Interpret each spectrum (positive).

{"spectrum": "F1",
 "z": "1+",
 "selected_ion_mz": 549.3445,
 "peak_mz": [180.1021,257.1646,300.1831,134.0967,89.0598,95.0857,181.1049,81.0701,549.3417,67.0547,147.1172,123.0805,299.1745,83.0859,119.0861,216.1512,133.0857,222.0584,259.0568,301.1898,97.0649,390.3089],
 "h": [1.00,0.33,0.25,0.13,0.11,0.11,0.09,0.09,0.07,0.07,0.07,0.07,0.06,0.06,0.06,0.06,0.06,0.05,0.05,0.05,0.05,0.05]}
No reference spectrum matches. No confident formula. By mass alone: 147.1172 C11H15+, 134.0967 C9H12N+, 123.0805 C8H11O+, 119.0861 C9H11+, 97.0649 C6H9O+, 95.0857 C7H11+, 89.0598 C4H9O2+, 83.0859 C6H11+, 81.0701 C6H9+, 67.0547 C5H7+. RT 262 s.

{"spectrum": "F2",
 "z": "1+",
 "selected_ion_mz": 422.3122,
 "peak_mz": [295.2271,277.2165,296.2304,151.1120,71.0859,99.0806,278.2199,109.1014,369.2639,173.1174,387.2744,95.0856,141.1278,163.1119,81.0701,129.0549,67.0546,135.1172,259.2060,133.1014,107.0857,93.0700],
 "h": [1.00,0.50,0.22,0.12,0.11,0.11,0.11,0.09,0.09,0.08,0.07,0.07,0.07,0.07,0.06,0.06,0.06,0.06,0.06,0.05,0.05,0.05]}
Likely the lipid MG 18:1;O3 (C21H40O7, [M+NH4]+). Confidence 0.75. RT 240 s.
Peaks:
- m/z 67.0546 C5H7+
- m/z 71.0859 C5H11+
- m/z 81.0701 C6H9+
- m/z 93.0700 C7H9+
- m/z 95.0856 C7H11+
- m/z 99.0806 C6H11O+
- m/z 107.0857 C8H11+
- m/z 109.1014 C8H13+
- m/z 129.0549 C6H9O3+
- m/z 133.1014 C10H13+
- m/z 135.1172 C10H15+
- m/z 141.1278 C9H17O+
- m/z 151.1120 C10H15O+
- m/z 163.1119 C11H15O+
- m/z 173.1174 C9H17O3+
- m/z 259.2060 C18H27O+
- m/z 277.2165 C18H29O2+
- m/z 295.2271 C18H31O3+
- m/z 369.2639 C21H37O5+ loss of 2 H2O + NH3
- m/z 387.2744 C21H39O6+ loss of H2O + NH3

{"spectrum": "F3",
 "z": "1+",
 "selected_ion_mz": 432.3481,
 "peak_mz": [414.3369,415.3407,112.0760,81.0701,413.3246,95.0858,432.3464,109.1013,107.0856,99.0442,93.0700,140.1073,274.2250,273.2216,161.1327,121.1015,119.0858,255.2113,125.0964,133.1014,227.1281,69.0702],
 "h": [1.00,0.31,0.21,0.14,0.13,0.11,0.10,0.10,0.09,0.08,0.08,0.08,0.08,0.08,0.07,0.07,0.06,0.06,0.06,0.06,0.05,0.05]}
Ion C27H46NO3+, likely [M+H]+ of C27H45NO3; structure open. Confidence 0.84. RT 233 s.
Peaks:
- m/z 69.0702 C5H9+
- m/z 81.0701 C6H9+
- m/z 93.0700 C7H9+
- m/z 95.0858 C7H11+
- m/z 99.0442 C5H7O2+
- m/z 107.0856 C8H11+
- m/z 109.1013 C8H13+
- m/z 112.0760 C6H10NO+
- m/z 119.0858 C9H11+
- m/z 121.1015 C9H13+
- m/z 125.0964 C8H13O+
- m/z 133.1014 C10H13+
- m/z 140.1073 C8H14NO+
- m/z 161.1327 C12H17+
- m/z 255.2113 C19H27+
- m/z 273.2216 C19H29O+
- m/z 414.3369 C27H44NO2+ loss of H2O
- m/z 432.3464 C27H46NO3+ precursor

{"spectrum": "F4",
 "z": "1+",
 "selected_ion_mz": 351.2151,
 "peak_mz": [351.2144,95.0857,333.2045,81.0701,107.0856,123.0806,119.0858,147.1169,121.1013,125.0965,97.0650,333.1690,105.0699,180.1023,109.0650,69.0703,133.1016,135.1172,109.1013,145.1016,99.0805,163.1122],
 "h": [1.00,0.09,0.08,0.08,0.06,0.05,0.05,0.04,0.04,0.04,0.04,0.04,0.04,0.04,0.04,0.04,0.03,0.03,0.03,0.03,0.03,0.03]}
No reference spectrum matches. No confident formula. Precursor loses H2O to 333.2045. By mass alone: 147.1169 C11H15+, 145.1016 C11H13+, 135.1172 C10H15+, 133.1016 C10H13+, 125.0965 C8H13O+, 123.0806 C8H11O+, 121.1013 C9H13+, 119.0858 C9H11+, 109.1013 C8H13+, 109.0650 C7H9O+, 107.0856 C8H11+, 105.0699 C8H9+, 99.0805 C6H11O+, 97.0650 C6H9O+, 95.0857 C7H11+, 81.0701 C6H9+, 69.0703 C5H9+. RT 240 s.

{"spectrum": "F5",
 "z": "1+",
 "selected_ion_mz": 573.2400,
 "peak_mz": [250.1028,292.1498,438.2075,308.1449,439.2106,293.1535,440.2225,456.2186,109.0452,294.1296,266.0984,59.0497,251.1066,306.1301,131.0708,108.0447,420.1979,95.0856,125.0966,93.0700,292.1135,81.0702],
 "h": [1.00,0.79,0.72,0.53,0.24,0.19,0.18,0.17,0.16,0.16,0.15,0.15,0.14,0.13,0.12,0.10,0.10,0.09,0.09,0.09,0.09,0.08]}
Ion C33H34FN2O6+, likely [M+H]+ of C33H33FN2O6; structure open. Class: Pyrroles. Confidence 0.83. RT 260 s.
Peaks:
- m/z 59.0497 C3H7O+
- m/z 81.0702 C6H9+
- m/z 93.0700 C7H9+
- m/z 95.0856 C7H11+
- m/z 108.0447 C6H6NO+
- m/z 109.0452 C7H6F+
- m/z 125.0966 C8H13O+
- m/z 131.0708 C6H11O3+
- m/z 250.1028 C17H13FN+
- m/z 266.0984 C17H13FNO+
- m/z 292.1498 C20H19FN+
- m/z 294.1296 C19H17FNO+
- m/z 306.1301 C20H17FNO+

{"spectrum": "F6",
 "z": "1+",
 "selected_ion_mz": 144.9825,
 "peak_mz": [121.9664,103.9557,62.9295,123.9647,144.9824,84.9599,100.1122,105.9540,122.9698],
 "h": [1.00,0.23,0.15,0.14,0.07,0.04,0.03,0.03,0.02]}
Likely inorganic or metal-containing ion. Confidence 0.80. RT 234 s.

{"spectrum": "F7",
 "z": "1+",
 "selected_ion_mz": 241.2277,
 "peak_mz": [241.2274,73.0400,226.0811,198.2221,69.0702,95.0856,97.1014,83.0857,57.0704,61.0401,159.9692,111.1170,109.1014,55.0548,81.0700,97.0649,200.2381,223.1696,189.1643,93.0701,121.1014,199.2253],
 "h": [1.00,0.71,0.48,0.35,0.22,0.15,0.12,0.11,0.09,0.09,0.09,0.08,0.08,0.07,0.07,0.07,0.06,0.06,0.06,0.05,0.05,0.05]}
Ion C14H29N2O+, likely [M+H]+ of C14H28N2O; structure open. Confidence 0.86. RT 267 s.
Ranked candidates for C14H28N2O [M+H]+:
- 5,5-dipentyl-1,3-diazinan-2-one, CCCCCC1(CCCCC)CNC(=O)NC1: 0.08
- 4-undecylimidazolidin-2-one, CCCCCCCCCCCC1CNC(=O)N1: 0.08
- not listed: 0.84
Peaks:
- m/z 55.0548 C4H7+
- m/z 57.0704 C4H9+
- m/z 69.0702 C5H9+
- m/z 73.0400 C2H5N2O+
- m/z 81.0700 C6H9+
- m/z 83.0857 C6H11+
- m/z 93.0701 C7H9+
- m/z 95.0856 C7H11+
- m/z 97.0649 C6H9O+
- m/z 97.1014 C7H13+
- m/z 109.1014 C8H13+
- m/z 111.1170 C8H15+
- m/z 121.1014 C9H13+
- m/z 198.2221 C13H28N+ loss of HNCO
- m/z 241.2274 C14H29N2O+ precursor

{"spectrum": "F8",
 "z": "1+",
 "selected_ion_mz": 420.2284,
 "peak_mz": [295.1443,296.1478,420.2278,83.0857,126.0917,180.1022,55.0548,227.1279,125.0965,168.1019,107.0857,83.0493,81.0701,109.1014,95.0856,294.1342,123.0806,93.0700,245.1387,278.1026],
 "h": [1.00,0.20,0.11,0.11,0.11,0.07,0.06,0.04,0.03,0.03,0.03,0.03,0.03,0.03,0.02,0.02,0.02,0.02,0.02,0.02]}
Ion formula probably C25H30N3O3+. Confidence 0.71. RT 214 s.
Peaks:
- m/z 55.0548 C4H7+
- m/z 83.0857 C6H11+
- m/z 126.0917 C7H12NO+
- m/z 180.1022 C10H14NO2+
- m/z 295.1443 C18H19N2O2+
- m/z 420.2278 C25H30N3O3+ precursor

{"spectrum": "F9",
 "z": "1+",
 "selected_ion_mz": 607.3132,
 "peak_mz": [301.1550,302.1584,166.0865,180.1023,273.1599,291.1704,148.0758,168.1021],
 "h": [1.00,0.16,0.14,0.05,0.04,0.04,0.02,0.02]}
Ion formula probably C33H43N4O7+. Class: Tetrapyrroles and derivatives. Confidence 0.81. RT 238 s.
Peaks:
- m/z 166.0865 C9H12NO2+
- m/z 180.1023 C10H14NO2+
- m/z 301.1550 C17H21N2O3+

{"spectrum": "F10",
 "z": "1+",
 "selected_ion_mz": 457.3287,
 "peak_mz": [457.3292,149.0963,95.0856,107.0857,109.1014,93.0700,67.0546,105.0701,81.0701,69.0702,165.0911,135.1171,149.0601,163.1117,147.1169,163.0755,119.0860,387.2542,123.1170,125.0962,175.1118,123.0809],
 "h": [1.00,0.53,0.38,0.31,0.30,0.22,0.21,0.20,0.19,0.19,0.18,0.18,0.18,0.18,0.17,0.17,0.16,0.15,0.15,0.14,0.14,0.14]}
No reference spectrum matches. Ranked ion formulas (unconfirmed): C24H45N2O6+ (96% of fragment height). By mass alone: 163.1117 C11H15O+, 149.0963 C10H13O+, 147.1169 C11H15+, 135.1171 C10H15+, 125.0962 C8H13O+, 123.1170 C9H15+, 123.0809 C8H11O+, 119.0860 C9H11+, 109.1014 C8H13+, 107.0857 C8H11+, 105.0701 C8H9+, 95.0856 C7H11+, 93.0700 C7H9+, 81.0701 C6H9+, 69.0702 C5H9+, 67.0546 C5H7+. RT 264 s.

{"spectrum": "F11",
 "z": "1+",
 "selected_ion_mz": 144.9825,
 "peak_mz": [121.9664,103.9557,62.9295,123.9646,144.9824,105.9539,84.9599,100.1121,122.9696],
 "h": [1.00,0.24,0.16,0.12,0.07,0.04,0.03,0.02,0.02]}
Likely inorganic or metal-containing ion. Confidence 0.80. RT 257 s.

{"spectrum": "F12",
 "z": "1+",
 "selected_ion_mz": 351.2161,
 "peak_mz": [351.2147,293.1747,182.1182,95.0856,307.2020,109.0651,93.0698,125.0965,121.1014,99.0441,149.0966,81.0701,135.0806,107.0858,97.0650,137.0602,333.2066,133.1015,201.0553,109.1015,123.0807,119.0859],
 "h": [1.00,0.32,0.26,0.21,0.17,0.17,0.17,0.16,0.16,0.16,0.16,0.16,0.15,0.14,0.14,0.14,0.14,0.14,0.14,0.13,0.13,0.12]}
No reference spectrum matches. No confident formula. Precursor loses H2O to 333.2066. By mass alone: 149.0966 C10H13O+, 137.0602 C8H9O2+, 135.0806 C9H11O+, 133.1015 C10H13+, 125.0965 C8H13O+, 123.0807 C8H11O+, 121.1014 C9H13+, 119.0859 C9H11+, 109.1015 C8H13+, 109.0651 C7H9O+, 107.0858 C8H11+, 99.0441 C5H7O2+, 97.0650 C6H9O+, 95.0856 C7H11+, 93.0698 C7H9+, 81.0701 C6H9+. RT 222 s.

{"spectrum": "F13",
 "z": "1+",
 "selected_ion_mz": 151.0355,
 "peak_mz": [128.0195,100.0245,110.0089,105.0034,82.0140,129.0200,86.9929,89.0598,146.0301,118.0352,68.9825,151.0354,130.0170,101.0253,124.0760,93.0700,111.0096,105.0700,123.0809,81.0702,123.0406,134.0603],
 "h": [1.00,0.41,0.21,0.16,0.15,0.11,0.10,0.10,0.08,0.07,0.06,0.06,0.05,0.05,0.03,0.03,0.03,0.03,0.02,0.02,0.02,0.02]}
Reads as magnesium adduct ion (MgC5H7N2O2+). Confidence 0.79. RT 249 s.

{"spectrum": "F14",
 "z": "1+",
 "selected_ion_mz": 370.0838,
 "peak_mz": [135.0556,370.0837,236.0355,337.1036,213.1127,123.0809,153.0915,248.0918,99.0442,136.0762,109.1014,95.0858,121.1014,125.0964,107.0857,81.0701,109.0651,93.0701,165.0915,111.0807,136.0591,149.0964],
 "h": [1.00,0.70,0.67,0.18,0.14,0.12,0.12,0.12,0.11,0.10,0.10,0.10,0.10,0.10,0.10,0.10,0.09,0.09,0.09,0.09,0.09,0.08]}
Ion formula probably C16H15F3N3O2S+. Confidence 0.84. RT 211 s.
Peaks:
- m/z 81.0701 C6H9+
- m/z 93.0701 C7H9+
- m/z 95.0858 C7H11+
- m/z 99.0442 C5H7O2+
- m/z 107.0857 C8H11+
- m/z 109.0651 C7H9O+
- m/z 109.1014 C8H13+
- m/z 111.0807 C7H11O+
- m/z 121.1014 C9H13+
- m/z 125.0964 C8H13O+
- m/z 135.0556 C7H7N2O+
- m/z 149.0964 C10H13O+
- m/z 153.0915 C9H13O2+
- m/z 165.0915 C10H13O2+
- m/z 236.0355 C9H9F3NOS+
- m/z 248.0918 C14H15FNS+
- m/z 337.1036 C16H14F3N3O2+•
- m/z 370.0837 C16H15F3N3O2S+ precursor

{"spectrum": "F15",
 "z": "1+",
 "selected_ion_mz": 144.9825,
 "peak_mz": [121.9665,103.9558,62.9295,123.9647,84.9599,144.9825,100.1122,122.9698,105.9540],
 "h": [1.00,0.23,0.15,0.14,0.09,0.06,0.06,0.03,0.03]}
Likely inorganic or metal-containing ion. Confidence 0.80. RT 209 s.

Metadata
Organism or sample type: Homo sapiens
Acquired on: Q Exactive
Study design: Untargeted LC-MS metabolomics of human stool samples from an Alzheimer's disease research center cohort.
This injection: material: stool
Project: U19 Stanford ADRC Samples
